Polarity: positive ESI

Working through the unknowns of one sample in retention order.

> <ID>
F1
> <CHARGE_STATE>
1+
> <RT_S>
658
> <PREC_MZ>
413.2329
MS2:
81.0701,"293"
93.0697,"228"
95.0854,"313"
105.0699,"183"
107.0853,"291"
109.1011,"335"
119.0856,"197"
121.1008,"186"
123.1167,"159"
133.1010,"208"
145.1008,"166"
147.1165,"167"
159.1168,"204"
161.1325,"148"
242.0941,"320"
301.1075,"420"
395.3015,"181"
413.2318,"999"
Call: Tentative composition C20H38NaO5S+. A better scan would help confirm this.
Peaks:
  413.2318 = C20H38NaO5S+ precursor
  301.1075 = C12H22NaO5S+
  161.1325 = C12H17+
  159.1168 = C12H15+
  147.1165 = C11H15+
  123.1167 = C9H15+
  119.0856 = C9H11+
  109.1011 = C8H13+
  107.0853 = C8H11+
  105.0699 = C8H9+
  95.0854 = C7H11+
  93.0697 = C7H9+
  81.0701 = C6H9+

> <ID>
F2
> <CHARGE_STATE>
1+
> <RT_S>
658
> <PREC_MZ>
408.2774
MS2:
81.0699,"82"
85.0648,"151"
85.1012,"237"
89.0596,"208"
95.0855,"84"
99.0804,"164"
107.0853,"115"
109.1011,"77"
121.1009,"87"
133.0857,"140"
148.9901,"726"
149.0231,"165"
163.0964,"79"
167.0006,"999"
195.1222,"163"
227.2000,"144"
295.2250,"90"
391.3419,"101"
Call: Tentative composition C20H42NO5S+. Another ion of the same compound would help confirm this.
Peaks:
  227.2000 = C14H27O2+
  195.1222 = C8H19O5+
  167.0006 = C4H7O5S+
  163.0964 = C7H15O4+
  148.9901 = C4H5O4S+
  109.1011 = C8H13+
  107.0853 = C8H11+
  99.0804 = C6H11O+
  95.0855 = C7H11+
  85.1012 = C6H13+
  85.0648 = C5H9O+
  81.0699 = C6H9+

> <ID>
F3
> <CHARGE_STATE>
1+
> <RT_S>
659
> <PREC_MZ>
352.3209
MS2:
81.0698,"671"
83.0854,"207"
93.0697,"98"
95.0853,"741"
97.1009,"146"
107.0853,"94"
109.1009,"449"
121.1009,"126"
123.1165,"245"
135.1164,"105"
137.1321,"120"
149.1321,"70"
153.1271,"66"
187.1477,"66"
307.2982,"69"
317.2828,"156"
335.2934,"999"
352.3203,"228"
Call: C22H42NO2+; most likely C22H38O2 as [M+NH4]+. No structure assigned.
Peaks:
  352.3203 = C22H42NO2+ precursor
  335.2934 = C22H39O2+ (loss of NH3)
  317.2828 = C22H37O+ (loss of H2O + NH3)
  307.2982 = C21H39O+ (loss of CH3NO)
  187.1477 = C14H19+
  153.1271 = C10H17O+
  149.1321 = C11H17+
  137.1321 = C10H17+
  135.1164 = C10H15+
  123.1165 = C9H15+
  109.1009 = C8H13+
  107.0853 = C8H11+
  97.1009 = C7H13+
  95.0853 = C7H11+
  93.0697 = C7H9+
  83.0854 = C6H11+
  81.0698 = C6H9+

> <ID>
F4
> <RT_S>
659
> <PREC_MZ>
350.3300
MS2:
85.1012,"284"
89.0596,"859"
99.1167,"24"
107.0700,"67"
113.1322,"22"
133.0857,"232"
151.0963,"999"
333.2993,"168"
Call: Fragments with one fitting formula: 107.0700 C4H11O3+, 89.0596 C4H9O2+, 85.1012 C6H13+. Commonly read as 89.0596 (polyethylene glycol unit), though other structures fit. No confident formula. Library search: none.

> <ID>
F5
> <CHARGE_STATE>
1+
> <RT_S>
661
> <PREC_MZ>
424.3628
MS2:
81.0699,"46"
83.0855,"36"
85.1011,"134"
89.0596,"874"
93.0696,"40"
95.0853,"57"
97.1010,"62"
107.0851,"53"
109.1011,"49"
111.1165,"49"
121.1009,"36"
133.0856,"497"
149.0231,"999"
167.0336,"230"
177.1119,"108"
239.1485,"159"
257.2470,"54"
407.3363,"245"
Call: Composition C22H50NO6+; not identified further. Class: Organooxygen compounds.
Peaks:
  407.3363 = C22H47O6+ (loss of NH3)
  239.1485 = C10H23O6+
  111.1165 = C8H15+
  109.1011 = C8H13+
  107.0851 = C8H11+
  97.1010 = C7H13+
  95.0853 = C7H11+
  85.1011 = C6H13+
  81.0699 = C6H9+

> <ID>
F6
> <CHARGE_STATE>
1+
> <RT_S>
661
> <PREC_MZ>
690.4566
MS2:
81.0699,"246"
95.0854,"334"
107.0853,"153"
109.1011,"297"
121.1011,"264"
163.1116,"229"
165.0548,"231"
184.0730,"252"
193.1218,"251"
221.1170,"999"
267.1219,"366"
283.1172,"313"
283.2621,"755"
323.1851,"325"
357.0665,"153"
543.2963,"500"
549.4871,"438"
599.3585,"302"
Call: Tentative composition C39H64NO9+.
Candidates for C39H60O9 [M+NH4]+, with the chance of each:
  CC=C(C)C(=O)OC1C(OC(C)=O)C(C)(C)CC2C3=CCC4C5(C)CCC(O)C(C)(C)C5CCC4(C)C3(C)C(OC(C)=O)C(O)C21CO (15%)
  COC1C=C2C(CCC(OC(=O)CCC(=O)O)C2(C)C)C2(C)CCC3(C)C(C(C)CC(C=C(C)C)OC(=O)CCC(=O)O)CCC3(C)C12 (3%)
  something else (82%)
Peaks:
  323.1851 = C18H27O5+
  283.2621 = C18H35O2+
  283.1172 = C14H19O6+
  267.1219 = C14H19O5+
  221.1170 = C13H17O3+
  193.1218 = C12H17O2+
  184.0730 = C9H12O4+•
  165.0548 = C9H9O3+
  163.1116 = C11H15O+
  109.1011 = C8H13+
  107.0853 = C8H11+
  95.0854 = C7H11+
  81.0699 = C6H9+

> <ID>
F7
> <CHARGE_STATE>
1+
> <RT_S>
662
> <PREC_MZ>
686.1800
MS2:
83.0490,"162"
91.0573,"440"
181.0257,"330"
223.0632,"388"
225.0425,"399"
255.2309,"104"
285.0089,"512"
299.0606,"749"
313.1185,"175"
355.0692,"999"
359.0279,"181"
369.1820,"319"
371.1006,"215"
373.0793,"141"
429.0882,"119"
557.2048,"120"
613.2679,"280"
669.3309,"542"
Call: Likely siloxane background ion.

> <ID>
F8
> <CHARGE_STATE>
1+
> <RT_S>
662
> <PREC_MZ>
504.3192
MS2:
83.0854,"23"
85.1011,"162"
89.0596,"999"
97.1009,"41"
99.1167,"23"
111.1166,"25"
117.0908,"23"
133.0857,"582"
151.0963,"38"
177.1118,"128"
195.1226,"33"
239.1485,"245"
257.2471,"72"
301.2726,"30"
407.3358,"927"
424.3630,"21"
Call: Likely C12-alkyl-5-ethoxy-sulfate, CCCCCCCCCCCCOCCOCCOCCOCCOCCOS(=O)(=O)O or a close isomer (C22H46O9S, [M+NH4]+). Class: Organic sulfuric acids and derivatives.
Candidates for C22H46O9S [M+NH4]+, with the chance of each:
  C12-alkyl-5-ethoxy-sulfate, CCCCCCCCCCCCOCCOCCOCCOCCOCCOS(=O)(=O)O (74%)
  something else (26%)
Peaks:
  407.3358 = C22H47O6+ (loss of H3NO3S)
  257.2471 = C16H33O2+
  239.1485 = C10H23O6+
  177.1118 = C8H17O4+
  97.1009 = C7H13+
  89.0596 = C4H9O2+
  85.1011 = C6H13+

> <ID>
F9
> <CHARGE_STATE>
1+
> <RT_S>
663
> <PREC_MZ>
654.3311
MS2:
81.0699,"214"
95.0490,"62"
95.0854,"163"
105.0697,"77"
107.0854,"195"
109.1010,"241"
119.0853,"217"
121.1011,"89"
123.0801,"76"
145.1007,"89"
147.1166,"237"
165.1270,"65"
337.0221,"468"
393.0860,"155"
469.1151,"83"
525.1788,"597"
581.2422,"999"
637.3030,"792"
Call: Tentatively CC(C)(C)c1ccc(OP2(=O)OCC3(CO2)COP(=O)(Oc2ccc(C(C)(C)C)cc2C(C)(C)C)OC3)c(C(C)(C)C)c1 (C33H50O8P2, [M+NH4]+).
Candidates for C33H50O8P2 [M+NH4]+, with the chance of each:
  CC(C)(C)c1ccc(OP2(=O)OCC3(CO2)COP(=O)(Oc2ccc(C(C)(C)C)cc2C(C)(C)C)OC3)c(C(C)(C)C)c1 (59%)
  something else (41%)
Peaks:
  637.3030 = C33H51O8P2+ (loss of NH3)
  581.2422 = C29H43O8P2+ (loss of C4H11N)
  525.1788 = C25H35O8P2+
  469.1151 = C21H27O8P2+
  393.0860 = C15H23O8P2+
  337.0221 = C11H15O8P2+
  165.1270 = C11H17O+
  147.1166 = C11H15+
  123.0801 = C8H11O+
  119.0853 = C9H11+
  109.1010 = C8H13+
  107.0854 = C8H11+
  105.0697 = C8H9+
  95.0854 = C7H11+
  95.0490 = C6H7O+
  81.0699 = C6H9+

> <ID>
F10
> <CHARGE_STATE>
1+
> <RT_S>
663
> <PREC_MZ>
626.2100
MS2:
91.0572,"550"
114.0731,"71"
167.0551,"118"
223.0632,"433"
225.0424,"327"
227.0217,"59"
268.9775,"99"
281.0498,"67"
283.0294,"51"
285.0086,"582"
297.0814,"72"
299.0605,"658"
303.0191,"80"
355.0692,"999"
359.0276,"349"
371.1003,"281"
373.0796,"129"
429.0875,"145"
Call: Likely siloxane background ion.

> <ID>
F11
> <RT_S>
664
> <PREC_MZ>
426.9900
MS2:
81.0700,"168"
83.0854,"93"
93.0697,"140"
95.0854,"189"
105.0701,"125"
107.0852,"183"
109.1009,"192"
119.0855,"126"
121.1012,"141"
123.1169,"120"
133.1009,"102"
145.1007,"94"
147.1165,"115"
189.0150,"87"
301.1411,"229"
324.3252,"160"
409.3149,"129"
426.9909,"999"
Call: Fragments with one fitting formula: 147.1165 C11H15+, 123.1169 C9H15+, 119.0855 C9H11+, 109.1009 C8H13+, 107.0852 C8H11+, 105.0701 C8H9+, 95.0854 C7H11+, 93.0697 C7H9+, 83.0854 C6H11+, 81.0700 C6H9+. No confident formula. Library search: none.

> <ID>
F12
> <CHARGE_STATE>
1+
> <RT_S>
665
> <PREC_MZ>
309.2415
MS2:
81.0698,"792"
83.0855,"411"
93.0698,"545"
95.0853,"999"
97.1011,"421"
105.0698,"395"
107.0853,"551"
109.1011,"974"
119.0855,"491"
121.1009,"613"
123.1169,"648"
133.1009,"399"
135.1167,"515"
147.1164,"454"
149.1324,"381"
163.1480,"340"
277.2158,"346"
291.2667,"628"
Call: A weak lead: MG 16:2, C19H34O4, [M+H-H2O]+.
Peaks:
  277.2158 = C18H29O2+ (loss of CH4O)
  163.1480 = C12H19+
  149.1324 = C11H17+
  147.1164 = C11H15+
  135.1167 = C10H15+
  123.1169 = C9H15+
  119.0855 = C9H11+
  109.1011 = C8H13+
  107.0853 = C8H11+
  105.0698 = C8H9+
  97.1011 = C7H13+
  95.0853 = C7H11+
  93.0698 = C7H9+
  83.0855 = C6H11+
  81.0698 = C6H9+

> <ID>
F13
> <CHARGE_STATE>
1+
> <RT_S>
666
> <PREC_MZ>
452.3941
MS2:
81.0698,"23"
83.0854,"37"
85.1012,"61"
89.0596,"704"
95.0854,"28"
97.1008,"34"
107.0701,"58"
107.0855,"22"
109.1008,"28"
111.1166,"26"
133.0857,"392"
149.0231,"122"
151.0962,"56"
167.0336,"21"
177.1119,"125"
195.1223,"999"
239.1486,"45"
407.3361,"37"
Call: C24H54NO6+; most likely C24H50O6 as [M+NH4]+. No structure assigned.
Candidates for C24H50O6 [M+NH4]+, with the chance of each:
  CCCCCCCCCCCCCCOCCOCCOCCOCCOCCO (10%)
  something else (90%)
Peaks:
  239.1486 = C10H23O6+
  195.1223 = C8H19O5+
  151.0962 = C6H15O4+
  107.0701 = C4H11O3+
  85.1012 = C6H13+

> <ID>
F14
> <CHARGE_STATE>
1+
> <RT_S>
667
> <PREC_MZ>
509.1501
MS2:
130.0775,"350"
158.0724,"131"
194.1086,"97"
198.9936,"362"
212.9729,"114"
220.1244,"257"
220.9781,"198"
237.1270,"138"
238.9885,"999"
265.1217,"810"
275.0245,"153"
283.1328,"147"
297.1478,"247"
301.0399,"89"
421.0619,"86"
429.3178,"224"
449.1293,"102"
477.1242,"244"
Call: Likely calcium adduct ion: CaC15H32N3O12Na+.

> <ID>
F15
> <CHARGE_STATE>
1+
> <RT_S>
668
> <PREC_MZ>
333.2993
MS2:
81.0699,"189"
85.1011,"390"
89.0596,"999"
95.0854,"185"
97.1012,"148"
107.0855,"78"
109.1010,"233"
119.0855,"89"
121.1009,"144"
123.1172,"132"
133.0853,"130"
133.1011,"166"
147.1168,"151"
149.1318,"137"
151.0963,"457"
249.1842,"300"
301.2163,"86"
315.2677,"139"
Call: Tentatively 2-[2-(2-tridecoxyethoxy)ethoxy]ethanol, CCCCCCCCCCCCCOCCOCCOCCO or a related isomer (C19H40O4, [M+H]+). Class: Organooxygen compounds.
Candidates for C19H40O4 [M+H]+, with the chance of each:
  2-[2-(2-tridecoxyethoxy)ethoxy]ethanol, CCCCCCCCCCCCCOCCOCCOCCO (27%)
  something else (73%)
Peaks:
  151.0963 = C6H15O4+
  149.1318 = C11H17+
  147.1168 = C11H15+
  123.1172 = C9H15+
  119.0855 = C9H11+
  109.1010 = C8H13+
  107.0855 = C8H11+
  97.1012 = C7H13+
  95.0854 = C7H11+
  85.1011 = C6H13+
  81.0699 = C6H9+

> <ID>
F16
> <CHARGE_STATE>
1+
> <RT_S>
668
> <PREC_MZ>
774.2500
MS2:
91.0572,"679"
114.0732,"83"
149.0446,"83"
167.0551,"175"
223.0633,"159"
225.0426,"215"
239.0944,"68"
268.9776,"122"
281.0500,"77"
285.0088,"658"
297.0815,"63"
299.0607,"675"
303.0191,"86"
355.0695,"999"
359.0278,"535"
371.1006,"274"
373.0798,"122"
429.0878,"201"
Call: Likely siloxane background ion.

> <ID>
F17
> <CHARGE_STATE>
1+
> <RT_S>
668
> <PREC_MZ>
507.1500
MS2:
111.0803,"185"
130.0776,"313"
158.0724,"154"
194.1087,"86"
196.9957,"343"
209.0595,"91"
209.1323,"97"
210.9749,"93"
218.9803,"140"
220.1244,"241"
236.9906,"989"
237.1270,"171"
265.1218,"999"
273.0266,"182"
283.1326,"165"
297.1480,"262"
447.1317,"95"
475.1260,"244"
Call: Likely calcium adduct ion: CaC15H35N2O12S+.

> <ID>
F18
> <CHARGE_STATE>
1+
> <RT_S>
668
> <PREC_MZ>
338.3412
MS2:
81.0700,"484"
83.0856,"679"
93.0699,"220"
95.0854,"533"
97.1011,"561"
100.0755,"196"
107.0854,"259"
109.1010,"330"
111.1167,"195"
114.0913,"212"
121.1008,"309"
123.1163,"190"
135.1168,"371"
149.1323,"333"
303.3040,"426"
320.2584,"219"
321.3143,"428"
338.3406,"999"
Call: C22H44NO+; most likely C22H43NO as [M+H]+. No structure assigned. Class: Fatty Acyls.
Peaks:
  338.3406 = C22H44NO+ precursor
  321.3143 = C22H41O+ (loss of NH3)
  303.3040 = C22H39+ (loss of H2O + NH3)
  149.1323 = C11H17+
  135.1168 = C10H15+
  123.1163 = C9H15+
  114.0913 = C6H12NO+
  111.1167 = C8H15+
  109.1010 = C8H13+
  107.0854 = C8H11+
  100.0755 = C5H10NO+
  97.1011 = C7H13+
  95.0854 = C7H11+
  93.0699 = C7H9+
  83.0856 = C6H11+
  81.0700 = C6H9+

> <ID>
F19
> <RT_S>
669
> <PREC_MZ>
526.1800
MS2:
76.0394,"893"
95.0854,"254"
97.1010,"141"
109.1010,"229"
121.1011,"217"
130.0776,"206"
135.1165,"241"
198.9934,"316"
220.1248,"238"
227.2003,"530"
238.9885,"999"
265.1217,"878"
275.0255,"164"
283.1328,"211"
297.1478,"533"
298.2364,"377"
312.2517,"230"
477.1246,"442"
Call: Fragments with one fitting formula: 135.1165 C10H15+, 109.1010 C8H13+, 97.1010 C7H13+, 95.0854 C7H11+, 76.0394 C2H6NO2+. No confident formula. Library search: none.

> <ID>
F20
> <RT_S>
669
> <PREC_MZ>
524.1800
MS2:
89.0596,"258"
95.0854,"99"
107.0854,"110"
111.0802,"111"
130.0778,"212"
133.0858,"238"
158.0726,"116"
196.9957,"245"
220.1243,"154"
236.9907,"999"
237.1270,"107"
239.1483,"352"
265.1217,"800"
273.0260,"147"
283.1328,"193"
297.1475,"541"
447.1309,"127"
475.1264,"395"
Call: Fragments with one fitting formula: 111.0802 C7H11O+, 107.0854 C8H11+, 95.0854 C7H11+, 89.0596 C4H9O2+. Commonly read as 89.0596 (polyethylene glycol unit), though other structures fit. Ranked ion formulas (unconfirmed): C21H34NO12S+ 0.13. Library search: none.

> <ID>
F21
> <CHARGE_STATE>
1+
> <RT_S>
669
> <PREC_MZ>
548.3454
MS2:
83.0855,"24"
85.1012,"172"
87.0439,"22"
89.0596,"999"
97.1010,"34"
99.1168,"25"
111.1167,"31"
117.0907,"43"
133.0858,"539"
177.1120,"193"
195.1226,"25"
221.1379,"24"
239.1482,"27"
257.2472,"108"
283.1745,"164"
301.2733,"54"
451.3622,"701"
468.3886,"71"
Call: Tentatively CCCCCCCCCCCCOCCOCCOCCOCCOCCOCCOS(=O)(=O)O or a related isomer (C24H50O10S, [M+NH4]+). Class: Organic sulfuric acids and derivatives.
Candidates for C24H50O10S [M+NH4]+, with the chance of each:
  CCCCCCCCCCCCOCCOCCOCCOCCOCCOCCOS(=O)(=O)O (70%)
  something else (30%)
Peaks:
  451.3622 = C24H51O7+ (loss of H3NO3S)
  301.2733 = C18H37O3+
  283.1745 = C12H27O7+
  257.2472 = C16H33O2+
  177.1120 = C8H17O4+
  117.0907 = C6H13O2+
  89.0596 = C4H9O2+
  85.1012 = C6H13+

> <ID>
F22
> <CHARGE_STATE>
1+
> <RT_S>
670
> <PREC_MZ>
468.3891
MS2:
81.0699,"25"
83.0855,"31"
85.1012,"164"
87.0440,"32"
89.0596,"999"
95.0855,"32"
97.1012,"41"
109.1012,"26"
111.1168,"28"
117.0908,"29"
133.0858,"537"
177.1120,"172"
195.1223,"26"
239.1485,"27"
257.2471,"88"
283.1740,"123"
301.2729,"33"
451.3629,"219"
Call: C24H54NO7+; most likely C24H50O7 as [M+NH4]+. No structure assigned. Class: Organooxygen compounds.
Candidates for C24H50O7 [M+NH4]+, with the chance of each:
  Hexaethylene glycol monododecyl ether, CCCCCCCCCCCCOCCOCCOCCOCCOCCOCCO (38%)
  CCCCCCCCCCC(C)OCCOCCOCCOCCOCCOCCO (in silico) (5%)
  something else (57%)
Peaks:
  451.3629 = C24H51O7+ (loss of NH3)
  283.1740 = C12H27O7+
  257.2471 = C16H33O2+
  97.1012 = C7H13+
  85.1012 = C6H13+

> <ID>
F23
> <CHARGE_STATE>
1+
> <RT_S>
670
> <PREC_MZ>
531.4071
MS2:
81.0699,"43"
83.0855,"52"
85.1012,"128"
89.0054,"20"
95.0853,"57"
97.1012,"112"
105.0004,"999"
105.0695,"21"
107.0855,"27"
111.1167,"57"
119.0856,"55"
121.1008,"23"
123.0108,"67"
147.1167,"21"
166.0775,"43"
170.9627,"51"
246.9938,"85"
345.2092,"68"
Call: Likely CCCCCCCCCCCCOC(=O)CCSCCC(=O)OCCCCCCC(O)CCCCC or a close isomer (C30H58O5S, [M+H]+). Class: Carboxylic acids and derivatives.
Candidates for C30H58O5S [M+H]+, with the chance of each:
  Didodecyl 3,3'-sulphinylbispropionate, CCCCCCCCCCCCOC(=O)CC[S+]([O-])CCC(=O)OCCCCCCCCCCCC (23%)
  CCCCCCCCCCCCOC(=O)CCSCCC(=O)OCCCCCCCCCCCCO (in silico) (8%)
  CCCCCCCCCCCCOC(=O)CCSCC(O)C(=O)OCCCCCCCCCCCC (4%)
  CCCCCCCCCCCCOC(=O)CCSCCC(=O)OCCCCCCC(O)CCCCC (4%)
  something else (61%)
Peaks:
  345.2092 = C18H33O4S+
  123.0108 = C3H7O3S+
  119.0856 = C9H11+
  111.1167 = C8H15+
  105.0004 = C3H5O2S+
  97.1012 = C7H13+
  95.0853 = C7H11+
  85.1012 = C6H13+
  83.0855 = C6H11+
  81.0699 = C6H9+

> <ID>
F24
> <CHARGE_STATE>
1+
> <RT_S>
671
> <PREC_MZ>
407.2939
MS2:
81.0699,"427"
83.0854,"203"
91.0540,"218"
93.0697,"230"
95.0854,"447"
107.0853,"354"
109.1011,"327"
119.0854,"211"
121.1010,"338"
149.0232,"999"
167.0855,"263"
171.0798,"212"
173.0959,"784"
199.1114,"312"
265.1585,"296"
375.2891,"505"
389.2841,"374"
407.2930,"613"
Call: Tentative composition C28H39O2+.
Peaks:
  407.2930 = C28H39O2+ precursor
  389.2841 = C28H37O+ (loss of H2O)
  265.1585 = C19H21O+
  199.1114 = C14H15O+
  173.0959 = C12H13O+
  171.0798 = C12H11O+
  167.0855 = C13H11+
  119.0854 = C9H11+
  109.1011 = C8H13+
  107.0853 = C8H11+
  95.0854 = C7H11+
  93.0697 = C7H9+
  91.0540 = C7H7+
  83.0854 = C6H11+
  81.0699 = C6H9+

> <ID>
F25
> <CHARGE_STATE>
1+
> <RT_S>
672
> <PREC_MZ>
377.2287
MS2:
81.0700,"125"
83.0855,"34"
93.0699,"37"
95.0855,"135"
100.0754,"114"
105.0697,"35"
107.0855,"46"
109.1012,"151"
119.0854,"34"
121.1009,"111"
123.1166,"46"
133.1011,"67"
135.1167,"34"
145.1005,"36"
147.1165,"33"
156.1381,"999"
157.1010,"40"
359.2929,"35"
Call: Tentative composition C20H34NaO5+. Another ion of the same compound would help confirm this. Some main peaks are unassigned, so the spectrum may be mixed.
